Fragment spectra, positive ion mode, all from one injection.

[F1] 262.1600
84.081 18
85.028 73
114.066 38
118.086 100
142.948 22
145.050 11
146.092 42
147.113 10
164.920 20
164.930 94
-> By mass alone: 147.113 C6H15N2O2+, 118.086 C5H12NO2+, 85.028 C4H5O2+, 84.081 C5H10N+. Possible markers: 84.081 (lysine or pipecolate immonium). RT 18 s.

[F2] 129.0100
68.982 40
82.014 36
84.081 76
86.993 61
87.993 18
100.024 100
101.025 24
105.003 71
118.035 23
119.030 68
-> Unknown. RT 14 s.

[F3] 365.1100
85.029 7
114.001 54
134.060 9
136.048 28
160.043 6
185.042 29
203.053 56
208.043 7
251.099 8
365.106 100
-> By mass alone: 85.029 C4H5O2+. RT 17 s.

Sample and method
Species: Homo sapiens
Acquired on: Q Exactive
Preparation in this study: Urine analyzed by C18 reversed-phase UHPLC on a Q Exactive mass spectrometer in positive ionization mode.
Material: urine
Clinical group: healthy
Method: C18 RP-UHPLC positive mode, Q Exactive
Dataset: SEED Grants - - Urine
